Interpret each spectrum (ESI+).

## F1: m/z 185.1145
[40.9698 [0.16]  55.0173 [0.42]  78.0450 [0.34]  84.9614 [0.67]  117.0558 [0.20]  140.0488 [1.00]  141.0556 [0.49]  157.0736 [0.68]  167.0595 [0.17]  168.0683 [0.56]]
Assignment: Reads as inorganic or metal-containing ion. This scan alone may not settle the call. Retention time: 4.8 min.

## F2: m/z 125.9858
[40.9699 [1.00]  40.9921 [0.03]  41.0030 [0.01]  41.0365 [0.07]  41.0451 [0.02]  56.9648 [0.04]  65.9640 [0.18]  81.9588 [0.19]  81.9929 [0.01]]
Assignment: Reads as inorganic or metal-containing ion. Retention time: 4.8 min.

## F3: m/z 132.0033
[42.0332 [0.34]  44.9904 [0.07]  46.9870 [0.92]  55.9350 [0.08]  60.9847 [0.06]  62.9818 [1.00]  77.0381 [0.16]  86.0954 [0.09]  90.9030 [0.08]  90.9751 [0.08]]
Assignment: Reads as inorganic or metal-containing ion. Retention time: 4.8 min.

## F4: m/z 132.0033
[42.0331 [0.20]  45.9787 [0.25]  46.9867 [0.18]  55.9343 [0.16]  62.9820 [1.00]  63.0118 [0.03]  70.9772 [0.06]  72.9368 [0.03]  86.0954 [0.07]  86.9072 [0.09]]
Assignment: Reads as inorganic or metal-containing ion. Retention time: 4.8 min.

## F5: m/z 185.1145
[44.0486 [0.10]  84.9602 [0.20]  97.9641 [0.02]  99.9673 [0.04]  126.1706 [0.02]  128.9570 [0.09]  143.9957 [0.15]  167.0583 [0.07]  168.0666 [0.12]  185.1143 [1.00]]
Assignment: Reads as inorganic or metal-containing ion. This scan alone may not settle the call. Retention time: 4.8 min.

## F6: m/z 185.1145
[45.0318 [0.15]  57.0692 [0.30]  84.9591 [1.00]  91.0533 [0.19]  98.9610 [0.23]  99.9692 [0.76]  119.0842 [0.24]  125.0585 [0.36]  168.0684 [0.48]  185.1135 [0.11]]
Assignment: Reads as inorganic or metal-containing ion. This scan alone may not settle the call. Retention time: 4.8 min.

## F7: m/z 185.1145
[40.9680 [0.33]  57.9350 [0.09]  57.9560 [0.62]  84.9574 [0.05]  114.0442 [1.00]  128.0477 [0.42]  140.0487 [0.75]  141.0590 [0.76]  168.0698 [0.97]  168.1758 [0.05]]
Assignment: Reads as inorganic or metal-containing ion. This scan alone may not settle the call. Retention time: 4.8 min.

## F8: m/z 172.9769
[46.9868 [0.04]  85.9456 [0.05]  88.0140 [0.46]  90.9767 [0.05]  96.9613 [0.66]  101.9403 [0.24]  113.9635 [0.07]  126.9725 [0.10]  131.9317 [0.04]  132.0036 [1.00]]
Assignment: Reads as inorganic or metal-containing ion. Retention time: 4.8 min.

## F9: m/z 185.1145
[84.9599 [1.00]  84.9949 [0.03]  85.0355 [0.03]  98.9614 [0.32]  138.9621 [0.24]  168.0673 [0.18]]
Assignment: Reads as inorganic or metal-containing ion. This scan alone may not settle the call. Retention time: 4.8 min.

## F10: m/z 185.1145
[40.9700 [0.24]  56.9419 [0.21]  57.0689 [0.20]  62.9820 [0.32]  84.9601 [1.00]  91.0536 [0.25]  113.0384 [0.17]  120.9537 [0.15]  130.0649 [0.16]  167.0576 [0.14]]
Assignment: Reads as inorganic or metal-containing ion. This scan alone may not settle the call. Retention time: 4.8 min.

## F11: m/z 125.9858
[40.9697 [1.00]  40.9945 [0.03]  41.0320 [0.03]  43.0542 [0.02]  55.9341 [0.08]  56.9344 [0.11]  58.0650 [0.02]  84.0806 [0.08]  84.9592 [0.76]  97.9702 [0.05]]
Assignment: Reads as inorganic or metal-containing ion. Retention time: 4.8 min.

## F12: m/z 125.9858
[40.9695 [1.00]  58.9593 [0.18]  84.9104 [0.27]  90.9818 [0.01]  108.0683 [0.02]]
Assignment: Reads as inorganic or metal-containing ion. Retention time: 4.8 min.

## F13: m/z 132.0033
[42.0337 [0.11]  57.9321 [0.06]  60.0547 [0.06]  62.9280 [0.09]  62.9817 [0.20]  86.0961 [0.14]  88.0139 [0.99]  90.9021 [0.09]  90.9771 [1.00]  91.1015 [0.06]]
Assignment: Probably not a sample metabolite as such: salt cluster ion, C3H4NO2Na2+. This scan alone may not settle the call. Retention time: 4.8 min.

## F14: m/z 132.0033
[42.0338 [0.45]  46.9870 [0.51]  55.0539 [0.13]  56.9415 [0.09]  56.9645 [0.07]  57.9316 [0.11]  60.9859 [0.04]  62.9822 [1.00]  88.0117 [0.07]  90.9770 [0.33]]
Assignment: Reads as inorganic or metal-containing ion. Retention time: 4.8 min.

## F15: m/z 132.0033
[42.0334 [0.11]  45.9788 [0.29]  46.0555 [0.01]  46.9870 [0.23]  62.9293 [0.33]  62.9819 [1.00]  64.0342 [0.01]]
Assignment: Reads as inorganic or metal-containing ion. Retention time: 4.8 min.

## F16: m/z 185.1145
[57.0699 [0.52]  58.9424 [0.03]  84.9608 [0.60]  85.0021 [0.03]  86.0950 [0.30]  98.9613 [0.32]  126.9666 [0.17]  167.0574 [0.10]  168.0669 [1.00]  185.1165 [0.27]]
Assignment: Reads as inorganic or metal-containing ion. This scan alone may not settle the call. Retention time: 4.9 min.

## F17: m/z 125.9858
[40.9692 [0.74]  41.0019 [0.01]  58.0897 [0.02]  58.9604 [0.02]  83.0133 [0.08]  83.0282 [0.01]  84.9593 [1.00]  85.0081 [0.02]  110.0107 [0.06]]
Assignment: Reads as inorganic or metal-containing ion. This scan alone may not settle the call. Retention time: 4.9 min.

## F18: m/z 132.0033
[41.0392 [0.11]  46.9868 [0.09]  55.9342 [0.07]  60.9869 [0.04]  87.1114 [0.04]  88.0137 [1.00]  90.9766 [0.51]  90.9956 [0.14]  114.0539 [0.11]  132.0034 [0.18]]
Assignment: Probably not a sample metabolite as such: salt cluster ion, C3H4NO2Na2+. This scan alone may not settle the call. Retention time: 4.9 min.

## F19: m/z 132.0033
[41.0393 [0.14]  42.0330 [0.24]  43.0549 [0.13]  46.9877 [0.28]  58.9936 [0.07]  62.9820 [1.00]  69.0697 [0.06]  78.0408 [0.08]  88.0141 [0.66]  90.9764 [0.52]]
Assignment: Reads as inorganic or metal-containing ion. Retention time: 4.9 min.

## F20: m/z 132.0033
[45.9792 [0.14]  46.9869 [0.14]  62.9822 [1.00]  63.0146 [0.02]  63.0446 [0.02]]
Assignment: Reads as inorganic or metal-containing ion. Retention time: 4.9 min.

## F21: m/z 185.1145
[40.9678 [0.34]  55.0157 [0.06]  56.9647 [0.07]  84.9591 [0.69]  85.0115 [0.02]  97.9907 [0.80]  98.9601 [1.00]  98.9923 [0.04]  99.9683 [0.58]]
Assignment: Reads as inorganic or metal-containing ion. Retention time: 4.9 min.

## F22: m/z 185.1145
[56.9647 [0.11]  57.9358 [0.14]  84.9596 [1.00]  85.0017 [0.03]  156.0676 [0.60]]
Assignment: Reads as inorganic or metal-containing ion. This scan alone may not settle the call. Retention time: 4.9 min.

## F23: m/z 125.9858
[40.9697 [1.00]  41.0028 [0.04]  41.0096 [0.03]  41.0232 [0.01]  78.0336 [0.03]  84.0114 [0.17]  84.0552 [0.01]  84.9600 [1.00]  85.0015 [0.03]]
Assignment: Reads as inorganic or metal-containing ion. Retention time: 4.9 min.

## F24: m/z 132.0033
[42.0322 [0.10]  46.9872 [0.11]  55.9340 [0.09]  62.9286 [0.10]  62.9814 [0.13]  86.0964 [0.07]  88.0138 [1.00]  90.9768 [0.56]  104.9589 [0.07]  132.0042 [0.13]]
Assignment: Probably not a sample metabolite as such: salt cluster ion, C3H4NO2Na2+. This scan alone may not settle the call. Retention time: 4.9 min.

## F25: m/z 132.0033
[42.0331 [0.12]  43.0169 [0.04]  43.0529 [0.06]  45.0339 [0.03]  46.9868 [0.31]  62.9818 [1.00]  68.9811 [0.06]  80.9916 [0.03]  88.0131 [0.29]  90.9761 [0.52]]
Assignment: Reads as inorganic or metal-containing ion. Retention time: 4.9 min.

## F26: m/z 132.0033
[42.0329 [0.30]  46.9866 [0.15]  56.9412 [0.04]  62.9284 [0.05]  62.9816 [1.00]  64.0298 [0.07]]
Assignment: Reads as inorganic or metal-containing ion. Retention time: 4.9 min.

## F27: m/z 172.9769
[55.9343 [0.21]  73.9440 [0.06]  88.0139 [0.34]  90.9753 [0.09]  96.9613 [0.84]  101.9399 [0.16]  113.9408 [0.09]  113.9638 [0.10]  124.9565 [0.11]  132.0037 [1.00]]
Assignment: Reads as inorganic or metal-containing ion. Retention time: 4.9 min.

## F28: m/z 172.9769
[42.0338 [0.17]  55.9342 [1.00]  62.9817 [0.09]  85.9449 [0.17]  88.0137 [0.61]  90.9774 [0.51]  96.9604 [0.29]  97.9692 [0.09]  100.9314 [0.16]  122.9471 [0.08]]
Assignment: Reads as inorganic or metal-containing ion. Retention time: 4.9 min.

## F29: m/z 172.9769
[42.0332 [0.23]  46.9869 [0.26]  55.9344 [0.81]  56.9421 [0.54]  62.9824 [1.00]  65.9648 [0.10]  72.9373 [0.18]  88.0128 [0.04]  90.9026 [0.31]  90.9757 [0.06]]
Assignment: Reads as inorganic or metal-containing ion. Retention time: 4.9 min.

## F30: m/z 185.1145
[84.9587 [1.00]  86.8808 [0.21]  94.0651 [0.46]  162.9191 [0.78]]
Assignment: Reads as inorganic or metal-containing ion. This scan alone may not settle the call. Retention time: 4.9 min.

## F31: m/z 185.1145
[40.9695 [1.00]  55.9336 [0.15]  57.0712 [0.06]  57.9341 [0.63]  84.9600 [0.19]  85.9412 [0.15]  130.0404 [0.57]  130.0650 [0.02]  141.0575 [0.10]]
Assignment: Reads as inorganic or metal-containing ion. This scan alone may not settle the call. Retention time: 4.9 min.

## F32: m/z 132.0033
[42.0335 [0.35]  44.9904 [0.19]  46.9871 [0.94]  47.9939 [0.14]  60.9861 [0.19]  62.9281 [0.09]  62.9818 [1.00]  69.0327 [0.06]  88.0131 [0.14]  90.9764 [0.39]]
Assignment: Reads as inorganic or metal-containing ion. Retention time: 4.9 min.

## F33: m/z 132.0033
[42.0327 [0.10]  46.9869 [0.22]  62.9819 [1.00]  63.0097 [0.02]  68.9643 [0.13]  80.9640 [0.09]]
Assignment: Reads as inorganic or metal-containing ion. Retention time: 4.9 min.

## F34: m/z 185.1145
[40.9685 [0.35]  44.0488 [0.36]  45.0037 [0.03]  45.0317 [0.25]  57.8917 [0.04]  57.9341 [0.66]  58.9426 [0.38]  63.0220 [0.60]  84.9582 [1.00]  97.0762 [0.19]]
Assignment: Reads as inorganic or metal-containing ion. This scan alone may not settle the call. Retention time: 4.9 min.

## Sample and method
Sample origin: Aspergillus section Flavi
Instrument: Agilent Quadrupole Time-of-Flight LC/MS
Study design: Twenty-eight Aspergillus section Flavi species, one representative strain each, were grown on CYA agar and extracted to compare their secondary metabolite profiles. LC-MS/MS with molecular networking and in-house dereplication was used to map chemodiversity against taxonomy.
Sample: extract: isopropanol:ethyl acetate (1:3) with 1% formic acid; material: agar culture plugs; time: 7 days; medium: Czapek yeast agar (CYA)
Project: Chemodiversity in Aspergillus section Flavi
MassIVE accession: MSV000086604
